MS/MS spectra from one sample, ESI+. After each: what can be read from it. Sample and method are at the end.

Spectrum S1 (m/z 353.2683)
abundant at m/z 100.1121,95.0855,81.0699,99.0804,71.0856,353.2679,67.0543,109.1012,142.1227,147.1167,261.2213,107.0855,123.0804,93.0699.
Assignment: Ion formula C21H37O4+; adduct and structure open. RT 5.7 min.

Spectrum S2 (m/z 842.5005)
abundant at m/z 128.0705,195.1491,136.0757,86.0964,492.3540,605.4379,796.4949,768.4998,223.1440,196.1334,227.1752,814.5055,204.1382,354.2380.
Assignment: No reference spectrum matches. No confident formula. Mass differences fit CO to 814.5055, CH2O2 to 796.4949, C2H2O3 to 768.4998. Small ions: 136.0757 C8H10NO+, 128.0705 C6H10NO2+, 86.0964 C5H12N+. Often a marker: 136.0757 (tyrosine immonium), 86.0964 (leucine or isoleucine immonium); isomers are possible. RT 5.5 min.

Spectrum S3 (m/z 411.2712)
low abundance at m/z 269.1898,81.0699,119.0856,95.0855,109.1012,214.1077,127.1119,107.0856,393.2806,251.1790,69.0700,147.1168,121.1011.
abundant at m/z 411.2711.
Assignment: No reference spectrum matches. Ranked ion formulas (unconfirmed): C27H39OS+ (85% of fragment height). Small ions: 119.0856 C9H11+, 95.0855 C7H11+, 81.0699 C6H9+. RT 5.3 min.

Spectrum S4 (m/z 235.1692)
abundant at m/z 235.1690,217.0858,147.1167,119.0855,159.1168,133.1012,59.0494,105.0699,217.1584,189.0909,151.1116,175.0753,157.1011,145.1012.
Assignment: Ion formula C15H23O2+; adduct and structure open. RT 5.5 min.
Possible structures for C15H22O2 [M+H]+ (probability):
Valerenic acid, CC(=CC1CCC(C)C2CCC(C)=C12)C(=O)O (0.22)
none of these (0.78)

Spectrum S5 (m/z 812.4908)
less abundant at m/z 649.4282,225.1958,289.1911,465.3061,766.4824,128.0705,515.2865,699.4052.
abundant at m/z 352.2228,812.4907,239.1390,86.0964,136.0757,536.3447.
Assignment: Tentative composition C42H66N7O9+. Another ion of the same compound would help confirm this. RT 5.5 min.

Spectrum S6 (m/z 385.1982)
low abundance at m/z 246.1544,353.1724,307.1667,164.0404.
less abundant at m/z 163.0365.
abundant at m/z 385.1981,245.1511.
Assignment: C21H30NaO5+; most likely C21H30O5 as [M+Na]+. No structure assigned. RT 5.4 min.
Possible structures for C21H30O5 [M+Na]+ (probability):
Talarolutin A, CC1CC(=O)C2=C(O1)OC1(C)CCC3C(C)(C)C(O)CC(=O)C3(C)C1C2 (0.06)
CC1CC(=O)C2=C(O1)OC1(C)CCC3(O)C(C)(C)CCC(=O)C3(C)C1C2 (0.04)
none of these (0.90)

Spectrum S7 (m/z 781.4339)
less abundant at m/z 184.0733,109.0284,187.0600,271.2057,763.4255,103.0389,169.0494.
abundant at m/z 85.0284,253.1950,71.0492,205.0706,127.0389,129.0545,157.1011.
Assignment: C41H65O14+; most likely C41H64O14 as [M+H]+. No structure assigned. Class: Steroids and steroid derivatives. RT 5.7 min.

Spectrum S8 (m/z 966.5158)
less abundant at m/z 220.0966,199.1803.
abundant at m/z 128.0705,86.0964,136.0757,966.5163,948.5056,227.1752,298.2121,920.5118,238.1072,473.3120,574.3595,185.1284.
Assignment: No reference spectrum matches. No confident formula. Mass differences fit H2O to 948.5056, CH2O2 to 920.5118. Small ions: 136.0757 C8H10NO+, 128.0705 C6H10NO2+, 86.0964 C5H12N+. Often a marker: 136.0757 (tyrosine immonium), 86.0964 (leucine or isoleucine immonium); isomers are possible. RT 5.7 min.

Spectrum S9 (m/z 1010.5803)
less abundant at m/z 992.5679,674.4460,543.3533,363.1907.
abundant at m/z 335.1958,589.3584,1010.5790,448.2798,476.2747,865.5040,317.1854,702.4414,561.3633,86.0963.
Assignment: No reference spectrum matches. No confident formula. Mass differences fit H2O to 992.5679. Small ions: 86.0963 C5H12N+. Often a marker: 86.0963 (leucine or isoleucine immonium); isomers are possible. RT 5.3 min.

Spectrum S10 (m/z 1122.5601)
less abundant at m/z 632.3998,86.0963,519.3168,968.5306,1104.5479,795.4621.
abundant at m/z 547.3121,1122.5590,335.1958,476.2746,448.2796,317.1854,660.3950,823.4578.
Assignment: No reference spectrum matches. No confident formula. Mass differences fit H2O to 1104.5479. Small ions: 86.0963 C5H12N+. Often a marker: 86.0963 (leucine or isoleucine immonium); isomers are possible. RT 5.4 min.

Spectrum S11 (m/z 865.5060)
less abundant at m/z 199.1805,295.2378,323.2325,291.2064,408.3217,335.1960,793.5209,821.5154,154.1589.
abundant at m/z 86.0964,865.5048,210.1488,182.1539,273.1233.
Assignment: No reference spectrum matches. No confident formula. Small ions: 154.1589 C10H20N+, 86.0964 C5H12N+. Often a marker: 86.0964 (leucine or isoleucine immonium); isomers are possible. RT 5.5 min.

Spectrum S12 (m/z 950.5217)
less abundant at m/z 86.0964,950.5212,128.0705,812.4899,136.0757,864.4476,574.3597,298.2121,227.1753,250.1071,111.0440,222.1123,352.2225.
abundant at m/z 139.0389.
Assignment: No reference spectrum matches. No confident formula. Small ions: 139.0389 C7H7O3+, 128.0705 C6H10NO2+, 86.0964 C5H12N+. Often a marker: 86.0964 (leucine or isoleucine immonium); isomers are possible. RT 5.7 min.

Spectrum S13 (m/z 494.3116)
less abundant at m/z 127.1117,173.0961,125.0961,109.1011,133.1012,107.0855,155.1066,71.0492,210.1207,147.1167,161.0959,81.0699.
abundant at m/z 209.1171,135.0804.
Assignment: Tentative composition C27H44NO7+. Another ion of the same compound would help confirm this. RT 5.7 min.

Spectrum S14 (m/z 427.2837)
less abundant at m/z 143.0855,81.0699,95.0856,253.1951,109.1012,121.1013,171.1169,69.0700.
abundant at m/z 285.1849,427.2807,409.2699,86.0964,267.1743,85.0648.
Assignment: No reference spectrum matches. No confident formula. Small ions: 143.0855 C11H11+, 86.0964 C5H12N+, 85.0648 C5H9O+. Often a marker: 86.0964 (leucine or isoleucine immonium); isomers are possible. RT 5.4 min.

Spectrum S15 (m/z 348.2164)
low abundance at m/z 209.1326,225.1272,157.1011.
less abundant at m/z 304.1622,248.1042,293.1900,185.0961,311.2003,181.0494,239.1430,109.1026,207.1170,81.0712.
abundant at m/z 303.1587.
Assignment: Tentative composition C20H30NO4+. RT 5.6 min.

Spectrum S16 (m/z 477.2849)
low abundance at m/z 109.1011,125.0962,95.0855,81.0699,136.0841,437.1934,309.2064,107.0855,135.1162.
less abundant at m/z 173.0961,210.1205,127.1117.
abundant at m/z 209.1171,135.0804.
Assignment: Likely CCCCOCCOCC(O)COc1ccc(C(C)(C)c2ccc(OCC(O)CO)cc2)cc1 (C27H40O7, [M+H]+). Class: Benzene and substituted derivatives. RT 5.7 min.
Possible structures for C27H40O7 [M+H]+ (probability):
CCCCOCCOCC(O)COc1ccc(C(C)(C)c2ccc(OCC(O)CO)cc2)cc1 (0.72)
none of these (0.28)

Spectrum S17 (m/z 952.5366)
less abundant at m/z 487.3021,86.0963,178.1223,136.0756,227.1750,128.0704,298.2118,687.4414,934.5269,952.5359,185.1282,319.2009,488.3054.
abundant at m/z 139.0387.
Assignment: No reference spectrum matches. No confident formula. Small ions: 139.0387 C7H7O3+, 136.0756 C8H10NO+, 86.0963 C5H12N+. Often a marker: 86.0963 (leucine or isoleucine immonium); isomers are possible. RT 5.5 min.

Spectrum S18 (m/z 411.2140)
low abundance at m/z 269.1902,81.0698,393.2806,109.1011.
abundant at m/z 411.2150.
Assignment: Tentative composition C23H32NaO5+. RT 5.4 min.
Possible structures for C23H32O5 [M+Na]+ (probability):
CC(=O)OCC12CCCC=C1C(OC(C)=O)CC1C3CCC(=O)C3(C)CCC12 (0.28)
none of these (0.72)

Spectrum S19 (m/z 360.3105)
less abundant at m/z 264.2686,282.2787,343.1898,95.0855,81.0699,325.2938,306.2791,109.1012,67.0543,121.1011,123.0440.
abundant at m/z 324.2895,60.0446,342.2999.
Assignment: C20H42NO4+; most likely C20H41NO4 as [M+H]+. No structure assigned. RT 5.4 min.

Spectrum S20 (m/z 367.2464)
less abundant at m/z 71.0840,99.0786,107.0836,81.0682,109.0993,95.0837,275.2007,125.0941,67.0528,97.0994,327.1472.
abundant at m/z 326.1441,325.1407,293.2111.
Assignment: Tentative composition C21H35O5+. This scan alone may not settle the call. Much of the strong signal is not assigned to this ion. RT 5.6 min.

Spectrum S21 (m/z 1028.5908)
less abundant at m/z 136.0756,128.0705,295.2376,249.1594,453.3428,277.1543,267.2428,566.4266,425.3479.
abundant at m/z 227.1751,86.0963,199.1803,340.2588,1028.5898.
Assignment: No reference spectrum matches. No confident formula. Small ions: 136.0756 C8H10NO+, 128.0705 C6H10NO2+, 86.0963 C5H12N+. Often a marker: 136.0756 (tyrosine immonium), 86.0963 (leucine or isoleucine immonium); isomers are possible. RT 5.5 min.

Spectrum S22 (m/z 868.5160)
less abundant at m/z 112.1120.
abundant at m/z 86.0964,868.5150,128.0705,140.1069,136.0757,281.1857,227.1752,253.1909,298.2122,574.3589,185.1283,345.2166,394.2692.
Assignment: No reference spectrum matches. No confident formula. Small ions: 140.1069 C8H14NO+, 128.0705 C6H10NO2+, 86.0964 C5H12N+. Often a marker: 86.0964 (leucine or isoleucine immonium); isomers are possible. RT 5.5 min.

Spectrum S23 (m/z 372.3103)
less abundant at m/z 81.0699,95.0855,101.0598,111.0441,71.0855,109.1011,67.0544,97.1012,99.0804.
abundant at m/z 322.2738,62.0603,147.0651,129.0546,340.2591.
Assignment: Tentative composition C21H42NO4+. RT 5.7 min.

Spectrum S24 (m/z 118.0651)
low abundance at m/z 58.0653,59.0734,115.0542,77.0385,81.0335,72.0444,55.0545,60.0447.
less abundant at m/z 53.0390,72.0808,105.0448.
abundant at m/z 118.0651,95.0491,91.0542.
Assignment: Ion formula C8H8N+; adduct and structure open. This scan alone may not settle the call. RT 5.4 min.

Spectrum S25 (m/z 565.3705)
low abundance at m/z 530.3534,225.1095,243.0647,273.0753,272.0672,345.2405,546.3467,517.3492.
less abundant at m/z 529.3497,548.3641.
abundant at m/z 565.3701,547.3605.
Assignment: C30H54NaO8+; most likely C30H54O8 as [M+Na]+. No structure assigned. RT 5.7 min.

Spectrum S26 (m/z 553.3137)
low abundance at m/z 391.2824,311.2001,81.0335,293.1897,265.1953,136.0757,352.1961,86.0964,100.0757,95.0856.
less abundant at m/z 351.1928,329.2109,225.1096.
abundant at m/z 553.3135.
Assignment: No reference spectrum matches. No confident formula. Small ions: 136.0757 C8H10NO+, 86.0964 C5H12N+, 81.0335 C5H5O+. RT 5.4 min.

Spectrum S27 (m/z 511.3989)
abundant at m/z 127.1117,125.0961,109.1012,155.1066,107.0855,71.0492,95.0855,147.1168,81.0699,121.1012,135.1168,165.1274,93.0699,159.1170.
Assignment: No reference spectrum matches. No confident formula. Small ions: 127.1117 C8H15O+, 125.0961 C8H13O+, 109.1012 C8H13+. RT 5.6 min.

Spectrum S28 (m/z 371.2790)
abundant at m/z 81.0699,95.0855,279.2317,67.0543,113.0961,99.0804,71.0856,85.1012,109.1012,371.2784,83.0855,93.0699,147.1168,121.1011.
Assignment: C21H39O5+; most likely C21H38O5 as [M+H]+. No structure assigned. RT 5.3 min.

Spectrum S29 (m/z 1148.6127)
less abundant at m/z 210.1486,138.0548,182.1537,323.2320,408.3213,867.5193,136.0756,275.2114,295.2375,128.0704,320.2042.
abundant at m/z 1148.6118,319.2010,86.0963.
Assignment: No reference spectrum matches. No confident formula. Small ions: 138.0548 C7H8NO2+, 136.0756 C8H10NO+, 86.0963 C5H12N+. Often a marker: 86.0963 (leucine or isoleucine immonium); isomers are possible. RT 5.5 min.

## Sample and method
Species: Alternaria
Acquired on: Q Exactive
Preparation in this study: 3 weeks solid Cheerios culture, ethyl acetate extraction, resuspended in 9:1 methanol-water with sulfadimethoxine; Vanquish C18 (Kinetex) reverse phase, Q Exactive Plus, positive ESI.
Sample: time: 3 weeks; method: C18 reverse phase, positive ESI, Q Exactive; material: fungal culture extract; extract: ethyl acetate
Project: Chemical and Genetic Fungal Diversity
Repository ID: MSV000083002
